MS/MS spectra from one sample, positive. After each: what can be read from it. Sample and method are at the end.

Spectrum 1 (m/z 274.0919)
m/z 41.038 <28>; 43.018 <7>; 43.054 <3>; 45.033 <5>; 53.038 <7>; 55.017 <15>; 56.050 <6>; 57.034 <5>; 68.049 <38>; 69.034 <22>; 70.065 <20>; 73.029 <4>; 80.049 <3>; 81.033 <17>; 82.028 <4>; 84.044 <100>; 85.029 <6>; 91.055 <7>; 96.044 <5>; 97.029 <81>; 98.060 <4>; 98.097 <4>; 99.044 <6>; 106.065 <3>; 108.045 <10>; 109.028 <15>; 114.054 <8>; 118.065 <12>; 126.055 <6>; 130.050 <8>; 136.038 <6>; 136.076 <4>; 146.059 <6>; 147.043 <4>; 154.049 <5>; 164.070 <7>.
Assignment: Ion formula C11H16NO7+; adduct and structure open. A better scan would help confirm this. Retention time: 1.1 min.
Chance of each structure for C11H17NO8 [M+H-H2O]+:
N-Fructosyl pyroglutamate, O=C(O)C1CCC(=O)N1CC1(O)OC(CO)C(O)C1O 0.11
O=C(O)C1CCC(=O)N1CC1(O)OCC(O)C(O)C1O 0.06
O=C(CN1C(=O)CCC1C(=O)O)C(O)C(O)C(O)CO 0.04
not listed 0.79
Peak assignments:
41.038 = C3H5+
43.018 = C2H3O+
45.033 = C2H5O+
53.038 = C4H5+
55.017 = C3H3O+
56.050 = C3H6N+
57.034 = C3H5O+
68.049 = C4H6N+
69.034 = C4H5O+
70.065 = C4H8N+
81.033 = C5H5O+
84.044 = C4H6NO+
85.029 = C4H5O2+
91.055 = C7H7+
96.044 = C5H6NO+
97.029 = C5H5O2+
99.044 = C5H7O2+
108.045 = C6H6NO+
109.028 = C6H5O2+
114.054 = C5H8NO2+
118.065 = C8H8N+
126.055 = C6H8NO2+
130.050 = C5H8NO3+
136.076 = C8H10NO+
164.070 = C9H10NO2+

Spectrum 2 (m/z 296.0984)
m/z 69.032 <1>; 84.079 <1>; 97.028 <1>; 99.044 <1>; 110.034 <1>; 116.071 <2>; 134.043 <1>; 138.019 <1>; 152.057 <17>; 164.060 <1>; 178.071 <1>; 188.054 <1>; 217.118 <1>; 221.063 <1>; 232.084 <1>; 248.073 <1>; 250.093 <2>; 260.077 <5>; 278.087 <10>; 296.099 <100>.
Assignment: C11H14N5O5+; most likely C11H13N5O5 as [M+H]+. No structure assigned. Retention time: 1.1 min.
Peak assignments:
97.028 = C5H5O2+
99.044 = C5H7O2+
116.071 = C5H10NO2+
152.057 = C5H6N5O+
232.084 = C10H10N5O2+
250.093 = C10H12N5O3+
260.077 = C11H10N5O3+
278.087 = C11H12N5O4+
296.099 = precursor

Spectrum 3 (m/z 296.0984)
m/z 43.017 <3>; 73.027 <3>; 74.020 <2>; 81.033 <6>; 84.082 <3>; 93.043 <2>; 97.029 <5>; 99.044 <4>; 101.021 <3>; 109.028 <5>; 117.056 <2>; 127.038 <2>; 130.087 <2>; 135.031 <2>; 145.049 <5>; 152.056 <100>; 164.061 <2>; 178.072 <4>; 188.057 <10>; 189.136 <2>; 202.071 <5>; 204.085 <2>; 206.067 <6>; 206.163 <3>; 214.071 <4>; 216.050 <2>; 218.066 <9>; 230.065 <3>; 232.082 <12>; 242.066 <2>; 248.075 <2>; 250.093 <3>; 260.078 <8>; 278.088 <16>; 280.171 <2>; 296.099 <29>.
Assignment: C11H14N5O5+; most likely C11H13N5O5 as [M+H]+. No structure assigned. Retention time: 1.2 min.
Peak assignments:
97.029 = C5H5O2+
99.044 = C5H7O2+
109.028 = C6H5O2+
145.049 = C6H9O4+
202.071 = C8H12NO5+
206.067 = C8H8N5O2+
218.066 = C9H8N5O2+
232.082 = C10H10N5O2+
260.078 = C11H10N5O3+
278.088 = C11H12N5O4+
296.099 = precursor

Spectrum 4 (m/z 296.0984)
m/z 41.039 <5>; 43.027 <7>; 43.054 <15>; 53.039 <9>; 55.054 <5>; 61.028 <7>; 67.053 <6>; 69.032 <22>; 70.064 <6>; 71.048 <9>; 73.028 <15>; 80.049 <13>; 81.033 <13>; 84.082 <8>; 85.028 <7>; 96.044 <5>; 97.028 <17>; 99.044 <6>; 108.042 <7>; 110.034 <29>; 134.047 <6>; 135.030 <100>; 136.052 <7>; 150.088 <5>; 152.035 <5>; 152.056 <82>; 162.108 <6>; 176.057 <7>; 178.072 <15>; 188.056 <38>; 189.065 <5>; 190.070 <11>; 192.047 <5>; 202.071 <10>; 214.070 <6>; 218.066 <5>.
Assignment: C11H14N5O5+; most likely C11H13N5O5 as [M+H]+. No structure assigned. Retention time: 1.2 min.
Peak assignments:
41.039 = C3H5+
43.054 = C3H7+
53.039 = C4H5+
55.054 = C4H7+
61.028 = C2H5O2+
70.064 = C4H8N+
71.048 = C4H7O+
73.028 = C3H5O2+
80.049 = C5H6N+
81.033 = C5H5O+
84.082 = C5H10N+
85.028 = C4H5O2+
96.044 = C5H6NO+
97.028 = C5H5O2+
99.044 = C5H7O2+
134.047 = C5H4N5+
136.052 = C6H6N3O+
152.035 = C7H6NO3+
176.057 = C7H6N5O+
190.070 = C7H12NO5+
202.071 = C8H12NO5+
214.070 = C9H12NO5+
218.066 = C9H8N5O2+

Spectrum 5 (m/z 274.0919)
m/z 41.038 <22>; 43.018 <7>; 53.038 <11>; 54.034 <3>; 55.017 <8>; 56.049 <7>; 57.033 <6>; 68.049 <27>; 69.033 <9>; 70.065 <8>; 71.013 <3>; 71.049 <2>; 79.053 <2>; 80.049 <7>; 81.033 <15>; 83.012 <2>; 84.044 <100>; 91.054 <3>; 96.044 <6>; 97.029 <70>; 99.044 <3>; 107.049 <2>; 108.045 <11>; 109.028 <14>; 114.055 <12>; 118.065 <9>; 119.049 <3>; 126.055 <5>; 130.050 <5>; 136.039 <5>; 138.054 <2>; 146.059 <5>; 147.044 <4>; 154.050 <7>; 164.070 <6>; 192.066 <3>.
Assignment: Ion formula C11H16NO7+; adduct and structure open. A better scan would help confirm this. Retention time: 1.2 min.
Chance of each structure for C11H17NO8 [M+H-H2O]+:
O=C(O)C1CCC(=O)N1CC1(O)OCC(O)C(O)C1O 0.07
N-Fructosyl pyroglutamate, O=C(O)C1CCC(=O)N1CC1(O)OC(CO)C(O)C1O 0.07
not listed 0.86
Peak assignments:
41.038 = C3H5+
43.018 = C2H3O+
53.038 = C4H5+
55.017 = C3H3O+
56.049 = C3H6N+
57.033 = C3H5O+
68.049 = C4H6N+
69.033 = C4H5O+
70.065 = C4H8N+
80.049 = C5H6N+
81.033 = C5H5O+
84.044 = C4H6NO+
96.044 = C5H6NO+
97.029 = C5H5O2+
108.045 = C6H6NO+
109.028 = C6H5O2+
114.055 = C5H8NO2+
118.065 = C8H8N+
126.055 = C6H8NO2+
130.050 = C5H8NO3+
136.039 = C7H6NO2+
146.059 = C9H8NO+
147.044 = C9H7O2+
154.050 = C7H8NO3+
164.070 = C9H10NO2+

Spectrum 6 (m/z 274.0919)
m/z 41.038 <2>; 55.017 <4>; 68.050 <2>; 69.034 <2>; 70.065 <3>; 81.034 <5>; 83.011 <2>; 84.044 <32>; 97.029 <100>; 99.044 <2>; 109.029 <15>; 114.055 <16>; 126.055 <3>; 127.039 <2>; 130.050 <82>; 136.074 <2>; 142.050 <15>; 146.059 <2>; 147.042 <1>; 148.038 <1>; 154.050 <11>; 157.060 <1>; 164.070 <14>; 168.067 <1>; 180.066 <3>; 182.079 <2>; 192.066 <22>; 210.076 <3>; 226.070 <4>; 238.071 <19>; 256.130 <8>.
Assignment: C11H16NO7+; most likely C11H15NO7 as [M+H]+. No structure assigned. Retention time: 1.2 min.
Chance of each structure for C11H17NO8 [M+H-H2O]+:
O=C(O)C1CCC(=O)N1CC1(O)OCC(O)C(O)C1O 0.08
N-Fructosyl pyroglutamate, O=C(O)C1CCC(=O)N1CC1(O)OC(CO)C(O)C1O 0.07
not listed 0.85
Peak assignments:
81.034 = C5H5O+
84.044 = C4H6NO+
97.029 = C5H5O2+
109.029 = C6H5O2+
114.055 = C5H8NO2+
130.050 = C5H8NO3+
142.050 = C6H8NO3+
154.050 = C7H8NO3+
164.070 = C9H10NO2+
192.066 = C10H10NO3+
238.071 = C11H12NO5+

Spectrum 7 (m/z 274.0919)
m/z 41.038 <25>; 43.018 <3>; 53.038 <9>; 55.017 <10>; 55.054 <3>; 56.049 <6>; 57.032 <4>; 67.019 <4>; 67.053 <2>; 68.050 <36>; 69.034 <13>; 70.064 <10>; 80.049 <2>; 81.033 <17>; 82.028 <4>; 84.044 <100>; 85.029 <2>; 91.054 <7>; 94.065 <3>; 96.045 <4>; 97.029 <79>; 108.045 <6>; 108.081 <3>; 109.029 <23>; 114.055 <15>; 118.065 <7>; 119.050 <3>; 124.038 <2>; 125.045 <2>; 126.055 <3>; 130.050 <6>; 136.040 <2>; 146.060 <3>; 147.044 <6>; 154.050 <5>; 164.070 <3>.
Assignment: Ion formula C11H16NO7+; adduct and structure open. A better scan would help confirm this. Retention time: 1.2 min.
Chance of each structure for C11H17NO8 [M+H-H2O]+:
O=C(O)C1CCC(=O)N1CC1(O)OCC(O)C(O)C1O 0.07
N-Fructosyl pyroglutamate, O=C(O)C1CCC(=O)N1CC1(O)OC(CO)C(O)C1O 0.07
not listed 0.86
Peak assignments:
41.038 = C3H5+
53.038 = C4H5+
55.017 = C3H3O+
56.049 = C3H6N+
68.050 = C4H6N+
69.034 = C4H5O+
70.064 = C4H8N+
81.033 = C5H5O+
82.028 = C4H4NO+
84.044 = C4H6NO+
91.054 = C7H7+
96.045 = C5H6NO+
97.029 = C5H5O2+
108.045 = C6H6NO+
109.029 = C6H5O2+
114.055 = C5H8NO2+
118.065 = C8H8N+
130.050 = C5H8NO3+
147.044 = C9H7O2+
154.050 = C7H8NO3+

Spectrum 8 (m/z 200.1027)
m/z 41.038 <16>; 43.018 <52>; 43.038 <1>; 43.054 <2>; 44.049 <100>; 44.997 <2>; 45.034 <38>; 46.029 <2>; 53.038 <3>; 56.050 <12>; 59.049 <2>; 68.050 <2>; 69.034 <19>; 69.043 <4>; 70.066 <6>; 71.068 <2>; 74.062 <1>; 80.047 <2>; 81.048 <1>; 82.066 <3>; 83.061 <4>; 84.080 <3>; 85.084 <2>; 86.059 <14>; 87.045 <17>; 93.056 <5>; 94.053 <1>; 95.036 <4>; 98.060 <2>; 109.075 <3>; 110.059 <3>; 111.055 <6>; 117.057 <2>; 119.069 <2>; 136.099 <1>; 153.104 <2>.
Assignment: Ion formula probably C8H14N3O3+. A better scan would help confirm this. Retention time: 1.2 min.
Peak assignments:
41.038 = C3H5+
43.018 = C2H3O+
44.049 = C2H6N+
45.034 = C2H5O+
56.050 = C3H6N+
69.034 = C4H5O+
70.066 = C4H8N+
86.059 = C4H8NO+
87.045 = C4H7O2+
111.055 = C5H7N2O+

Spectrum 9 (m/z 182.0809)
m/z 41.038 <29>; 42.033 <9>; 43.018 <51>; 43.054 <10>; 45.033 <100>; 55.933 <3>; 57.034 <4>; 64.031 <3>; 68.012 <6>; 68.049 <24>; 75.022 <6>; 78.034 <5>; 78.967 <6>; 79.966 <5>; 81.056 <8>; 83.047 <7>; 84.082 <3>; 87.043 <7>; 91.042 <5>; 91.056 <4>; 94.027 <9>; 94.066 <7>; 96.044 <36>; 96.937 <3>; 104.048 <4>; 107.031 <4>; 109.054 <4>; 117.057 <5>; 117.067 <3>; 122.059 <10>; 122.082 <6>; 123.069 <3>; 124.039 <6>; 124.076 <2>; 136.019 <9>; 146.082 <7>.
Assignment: Ion formula probably C9H12NO3+. Retention time: 1.2 min.
Chance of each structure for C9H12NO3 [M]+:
O=C(O)CCC[n+]1cccc(O)c1 (in silico) 0.18
not listed 0.82
Peak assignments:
41.038 = C3H5+
42.033 = C2H4N+
43.018 = C2H3O+
43.054 = C3H7+
45.033 = C2H5O+
57.034 = C3H5O+
68.049 = C4H6N+
78.034 = C5H4N+
94.066 = C6H8N+
96.044 = C5H6NO+
104.048 = C7H6N+
124.039 = C6H6NO2+

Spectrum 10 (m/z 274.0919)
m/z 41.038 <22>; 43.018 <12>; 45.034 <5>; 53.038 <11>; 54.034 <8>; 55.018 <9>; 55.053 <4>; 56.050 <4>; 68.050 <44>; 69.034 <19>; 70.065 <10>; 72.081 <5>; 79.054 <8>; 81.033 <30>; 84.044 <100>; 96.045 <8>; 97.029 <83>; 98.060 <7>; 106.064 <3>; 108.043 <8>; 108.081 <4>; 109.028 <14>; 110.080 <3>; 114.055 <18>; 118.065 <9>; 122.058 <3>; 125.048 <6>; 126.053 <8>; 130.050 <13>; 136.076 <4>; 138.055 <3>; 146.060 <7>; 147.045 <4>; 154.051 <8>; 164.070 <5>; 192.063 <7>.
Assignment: Ion formula C11H16NO7+; adduct and structure open. A better scan would help confirm this. Retention time: 1.2 min.
Chance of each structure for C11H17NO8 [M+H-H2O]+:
N-Fructosyl pyroglutamate, O=C(O)C1CCC(=O)N1CC1(O)OC(CO)C(O)C1O 0.11
O=C(O)C1CCC(=O)N1CC1(O)OCC(O)C(O)C1O 0.06
O=C(CN1C(=O)CCC1C(=O)O)C(O)C(O)C(O)CO 0.04
not listed 0.79
Peak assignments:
41.038 = C3H5+
43.018 = C2H3O+
45.034 = C2H5O+
53.038 = C4H5+
54.034 = C3H4N+
55.018 = C3H3O+
55.053 = C4H7+
68.050 = C4H6N+
69.034 = C4H5O+
70.065 = C4H8N+
72.081 = C4H10N+
79.054 = C6H7+
81.033 = C5H5O+
84.044 = C4H6NO+
96.045 = C5H6NO+
97.029 = C5H5O2+
98.060 = C5H8NO+
109.028 = C6H5O2+
114.055 = C5H8NO2+
118.065 = C8H8N+
130.050 = C5H8NO3+
136.076 = C8H10NO+
146.060 = C9H8NO+
147.045 = C9H7O2+
154.051 = C7H8NO3+
164.070 = C9H10NO2+

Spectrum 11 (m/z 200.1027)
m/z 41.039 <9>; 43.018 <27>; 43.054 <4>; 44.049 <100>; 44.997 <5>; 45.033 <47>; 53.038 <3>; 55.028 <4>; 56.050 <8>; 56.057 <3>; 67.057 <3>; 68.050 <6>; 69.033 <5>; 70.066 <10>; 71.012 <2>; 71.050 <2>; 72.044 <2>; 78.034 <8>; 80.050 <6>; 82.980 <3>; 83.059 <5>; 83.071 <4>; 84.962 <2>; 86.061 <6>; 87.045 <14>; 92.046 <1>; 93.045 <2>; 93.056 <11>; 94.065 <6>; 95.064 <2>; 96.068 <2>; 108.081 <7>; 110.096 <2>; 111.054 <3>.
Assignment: Ion formula probably C8H14N3O3+. A better scan would help confirm this. Retention time: 1.2 min.
Peak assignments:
41.039 = C3H5+
43.018 = C2H3O+
43.054 = C3H7+
44.049 = C2H6N+
44.997 = CHO2+
45.033 = C2H5O+
56.050 = C3H6N+
68.050 = C4H6N+
69.033 = C4H5O+
70.066 = C4H8N+
78.034 = C5H4N+
80.050 = C5H6N+
86.061 = C4H8NO+
87.045 = C4H7O2+
93.056 = C6H7N+•
94.065 = C6H8N+
108.081 = C7H10N+

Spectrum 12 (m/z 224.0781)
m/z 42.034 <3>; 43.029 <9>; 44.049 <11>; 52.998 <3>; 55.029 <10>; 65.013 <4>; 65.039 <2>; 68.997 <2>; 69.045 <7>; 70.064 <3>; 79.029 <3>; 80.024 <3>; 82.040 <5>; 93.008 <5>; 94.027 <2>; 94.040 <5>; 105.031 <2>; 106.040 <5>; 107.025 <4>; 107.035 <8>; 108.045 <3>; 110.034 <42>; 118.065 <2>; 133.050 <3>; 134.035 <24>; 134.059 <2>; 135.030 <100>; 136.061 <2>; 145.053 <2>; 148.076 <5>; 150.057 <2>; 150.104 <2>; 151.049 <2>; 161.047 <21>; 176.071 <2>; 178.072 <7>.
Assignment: Ranked ion formulas (unconfirmed): C8H10N5O3+ (91% of fragment height). The first would be C8H9N5O3 as [M+H]+. If C8H10N5O3+: fragments: 178.072 C7H8N5O+, 161.047 C7H5N4O+, 135.030 C5H3N4O+, 134.035 C6H4N3O+, 110.034 C4H4N3O+, 107.035 C4H3N4+, 106.040 C5H4N3+, 94.040 C4H4N3+, 93.008 C4HN2O+, 82.040 C3H4N3+, 69.045 C3H5N2+, 65.013 C3HN2+, 55.029 C2H3N2+, 44.049 C2H6N+. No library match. Retention time: 1.2 min.

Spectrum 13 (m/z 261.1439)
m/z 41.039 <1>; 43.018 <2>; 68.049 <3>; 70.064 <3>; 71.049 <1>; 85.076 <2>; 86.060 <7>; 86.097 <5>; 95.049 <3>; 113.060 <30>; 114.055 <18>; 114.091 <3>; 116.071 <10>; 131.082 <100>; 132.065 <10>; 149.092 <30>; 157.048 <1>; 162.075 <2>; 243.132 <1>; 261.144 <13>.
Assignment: Likely CC(=CC(=O)N(O)CCCC(N)C(=O)O)CCO (C11H20N2O5, [M+H]+). Retention time: 1.3 min.
Chance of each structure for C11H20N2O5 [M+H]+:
CC(=CC(=O)N(O)CCCC(N)C(=O)O)CCO 0.77
not listed 0.23
Peak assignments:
86.060 = C4H8NO+
86.097 = C5H12N+
113.060 = C6H9O2+ (*C(=O)C=C(C)CCO)
114.055 = C5H8NO2+
116.071 = C5H10NO2+ (*CCCC(N)C(=O)O)
131.082 = C5H11N2O2+
132.065 = C5H10NO3+
149.092 = C5H13N2O3+ (*N(O)CCCC(N)C(=O)O)
261.144 = precursor

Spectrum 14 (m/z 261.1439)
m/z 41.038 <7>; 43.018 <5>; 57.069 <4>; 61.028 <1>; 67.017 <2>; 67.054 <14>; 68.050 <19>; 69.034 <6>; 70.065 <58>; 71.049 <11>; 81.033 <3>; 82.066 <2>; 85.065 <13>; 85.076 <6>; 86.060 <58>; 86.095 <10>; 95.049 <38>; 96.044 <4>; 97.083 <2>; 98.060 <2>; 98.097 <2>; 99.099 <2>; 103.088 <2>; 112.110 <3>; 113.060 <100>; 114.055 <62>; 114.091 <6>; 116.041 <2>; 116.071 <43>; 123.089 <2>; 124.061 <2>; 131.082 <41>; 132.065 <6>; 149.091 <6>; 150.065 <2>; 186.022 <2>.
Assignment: Likely CC(=CC(=O)N(O)CCCC(N)C(=O)O)CCO (C11H20N2O5, [M+H]+). Retention time: 1.3 min.
Chance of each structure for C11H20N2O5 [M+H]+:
CC(=CC(=O)N(O)CCCC(N)C(=O)O)CCO 0.77
not listed 0.23
Peak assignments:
41.038 = C3H5+
43.018 = C2H3O+
67.054 = C5H7+
68.050 = C4H6N+
69.034 = C4H5O+
70.065 = C4H8N+
71.049 = C4H7O+
85.065 = C5H9O+ (*C=C(C)CCO)
85.076 = C4H9N2+
86.060 = C4H8NO+
95.049 = C6H7O+
96.044 = C5H6NO+
113.060 = C6H9O2+ (*C(=O)C=C(C)CCO)
114.055 = C5H8NO2+
114.091 = C6H12NO+
116.071 = C5H10NO2+ (*CCCC(N)C(=O)O)
131.082 = C5H11N2O2+
132.065 = C5H10NO3+
149.091 = C5H13N2O3+ (*N(O)CCCC(N)C(=O)O)

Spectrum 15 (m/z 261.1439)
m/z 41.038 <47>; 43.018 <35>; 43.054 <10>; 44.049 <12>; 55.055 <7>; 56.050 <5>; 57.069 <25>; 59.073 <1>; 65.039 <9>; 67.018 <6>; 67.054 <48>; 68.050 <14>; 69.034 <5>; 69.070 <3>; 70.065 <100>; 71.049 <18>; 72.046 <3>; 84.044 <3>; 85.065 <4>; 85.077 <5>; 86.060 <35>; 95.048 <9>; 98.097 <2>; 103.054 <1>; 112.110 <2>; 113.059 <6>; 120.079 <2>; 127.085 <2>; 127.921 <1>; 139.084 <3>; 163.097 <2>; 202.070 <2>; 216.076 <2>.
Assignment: Tentatively CC(=CC(=O)N(O)CCCC(N)C(=O)O)CCO (C11H20N2O5, [M+H]+). Likely class: Carboxylic acids and derivatives. Retention time: 1.3 min.
Chance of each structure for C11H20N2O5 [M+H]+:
CC(=CC(=O)N(O)CCCC(N)C(=O)O)CCO 0.67
not listed 0.33
Peak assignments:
41.038 = C3H5+
43.018 = C2H3O+
43.054 = C3H7+
44.049 = C2H6N+
55.055 = C4H7+
56.050 = C3H6N+
57.069 = C4H9+
65.039 = C5H5+
67.018 = C4H3O+
67.054 = C5H7+
68.050 = C4H6N+
69.034 = C4H5O+
70.065 = C4H8N+
71.049 = C4H7O+
85.077 = C4H9N2+
86.060 = C4H8NO+
95.048 = C6H7O+

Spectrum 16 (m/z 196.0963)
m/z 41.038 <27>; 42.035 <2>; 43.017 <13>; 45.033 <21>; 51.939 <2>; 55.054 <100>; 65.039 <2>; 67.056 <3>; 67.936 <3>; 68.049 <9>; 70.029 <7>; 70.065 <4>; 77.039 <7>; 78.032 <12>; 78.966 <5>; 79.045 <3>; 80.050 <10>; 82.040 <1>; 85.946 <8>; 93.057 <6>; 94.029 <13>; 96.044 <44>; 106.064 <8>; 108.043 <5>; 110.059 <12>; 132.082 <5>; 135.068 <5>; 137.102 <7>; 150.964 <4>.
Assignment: C10H14NO3+; most likely C10H13NO3 as [M+H]+. No structure assigned. Retention time: 1.3 min.
Chance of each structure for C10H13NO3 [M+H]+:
3-methyl-2-(4-oxo-1-pyridinyl)butanoic acid, CC(C)C(C(=O)O)n1ccc(=O)cc1 0.07
5-(4-oxo-1-pyridinyl)pentanoic acid, O=C(O)CCCCn1ccc(=O)cc1 0.06
not listed 0.87
Peak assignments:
41.038 = C3H5+
45.033 = C2H5O+
55.054 = C4H7+
68.049 = C4H6N+
70.029 = C3H4NO+
70.065 = C4H8N+
77.039 = C6H5+
80.050 = C5H6N+
94.029 = C5H4NO+
96.044 = C5H6NO+
106.064 = C7H8N+
110.059 = C6H8NO+
132.082 = C9H10N+

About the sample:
Sample origin: Penicillium atrosanguineum
MS platform: 6545 Q-TOF LC/MS
Preparation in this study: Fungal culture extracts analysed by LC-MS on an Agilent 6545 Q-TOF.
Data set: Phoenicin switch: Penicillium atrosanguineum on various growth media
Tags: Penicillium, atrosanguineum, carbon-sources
